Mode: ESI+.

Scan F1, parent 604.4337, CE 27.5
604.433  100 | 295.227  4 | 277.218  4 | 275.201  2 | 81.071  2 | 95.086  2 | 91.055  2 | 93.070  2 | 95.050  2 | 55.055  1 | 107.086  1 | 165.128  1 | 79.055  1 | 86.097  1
By mass alone: 165.128 C11H17O+, 107.086 C8H11+, 95.086 C7H11+, 95.050 C6H7O+, 93.070 C7H9+.

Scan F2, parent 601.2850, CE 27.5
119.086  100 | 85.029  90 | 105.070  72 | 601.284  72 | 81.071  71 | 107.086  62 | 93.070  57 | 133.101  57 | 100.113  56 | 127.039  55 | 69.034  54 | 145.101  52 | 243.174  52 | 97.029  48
By mass alone: 145.101 C11H13+, 133.101 C10H13+, 127.039 C6H7O3+, 119.086 C9H11+, 107.086 C8H11+, 105.070 C8H9+, 100.113 C6H14N+, 97.029 C5H5O2+, 93.070 C7H9+.

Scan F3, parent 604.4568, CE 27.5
291.195  100 <C18H27O3+> | 81.071  41 <C6H9+> | 55.055  27 <C4H7+> | 79.055  25 <C6H7+> | 273.185  21 <C18H25O2+> | 67.055  20 <C5H7+> | 93.070  17 <C7H9+> | 119.086  16 <C9H11+> | 91.055  16 <C7H7+> | 189.112  15 <C9H17O4+> | 95.050  14 <C6H7O+> | 97.102  14 <C7H13+> | 83.086  12 <C6H11+> | 107.086  11 <C8H11+>
Ion C36H62NO6+, likely [M+NH4]+ of C36H58O6; structure open. Estimated probability 0.81.

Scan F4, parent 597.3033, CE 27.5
337.273  100 <C21H37O3+> | 67.055  36 <C5H7+> | 98.985  36 <H4O4P+> | 81.071  33 <C6H9+> | 95.086  24 <C7H11+> | 155.010  22 <C3H8O5P+> | 69.071  14 <C5H9+> | 55.055  12 <C4H7+> | 109.101  11 <C8H13+> | 79.055  11 <C6H7+> | 93.070  11 <C7H9+> | 263.237  10 <C18H31O+> | 83.086  7 <C6H11+> | 107.086  6 <C8H11+>
Tentatively the lipid LPI 18:2 (C27H49O12P, [M+H]+). Estimated probability 0.59.

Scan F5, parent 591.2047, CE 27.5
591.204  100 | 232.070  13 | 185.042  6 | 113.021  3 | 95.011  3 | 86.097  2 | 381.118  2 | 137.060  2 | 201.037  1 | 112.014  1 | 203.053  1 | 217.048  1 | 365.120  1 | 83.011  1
By mass alone: 137.060 C8H9O2+, 86.097 C5H12N+. Often a marker: 86.097 (leucine or isoleucine immonium); isomers are possible.

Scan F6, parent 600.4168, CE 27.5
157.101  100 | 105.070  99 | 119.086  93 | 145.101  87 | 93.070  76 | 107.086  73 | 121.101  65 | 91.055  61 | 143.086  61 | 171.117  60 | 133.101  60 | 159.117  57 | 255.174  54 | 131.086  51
By mass alone: 171.117 C13H15+, 159.117 C12H15+, 157.101 C12H13+, 145.101 C11H13+, 143.086 C11H11+, 133.101 C10H13+, 131.086 C10H11+, 121.101 C9H13+, 119.086 C9H11+, 107.086 C8H11+, 105.070 C8H9+, 93.070 C7H9+, 91.055 C7H7+. Often a marker: 91.055 (benzyl or tropylium); isomers are possible. Candidate ion formulas, none certain: C36H59NO4P+ (score 0.09, explains 96%).

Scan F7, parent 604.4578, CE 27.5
275.201  100 <C18H27O2+> | 105.070  37 <C8H9+> | 293.212  35 <C18H29O3+> | 81.071  34 <C6H9+> | 67.055  33 <C5H7+> | 91.055  33 <C7H7+> | 119.086  32 <C9H11+> | 79.055  28 <C6H7+> | 93.071  27 <C7H9+> | 55.055  24 <C4H7+> | 133.101  23 <C10H13+> | 95.086  19 <C7H11+> | 277.216  18 <C18H29O2+> | 131.085  18 <C10H11+>
Ion C36H62NO6+, likely [M+NH4]+ of C36H58O6; structure open. Estimated probability 0.90.

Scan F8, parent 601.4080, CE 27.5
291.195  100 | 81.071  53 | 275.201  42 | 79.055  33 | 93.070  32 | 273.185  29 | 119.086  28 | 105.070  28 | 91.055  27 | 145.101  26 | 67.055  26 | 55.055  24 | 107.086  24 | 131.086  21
By mass alone: 145.101 C11H13+, 131.086 C10H11+, 119.086 C9H11+, 107.086 C8H11+, 105.070 C8H9+, 93.070 C7H9+, 91.055 C7H7+. Often a marker: 91.055 (benzyl or tropylium); isomers are possible.

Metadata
Organism listed for the study: Rostellularia procumbens
Instrument: Q Exactive
Study: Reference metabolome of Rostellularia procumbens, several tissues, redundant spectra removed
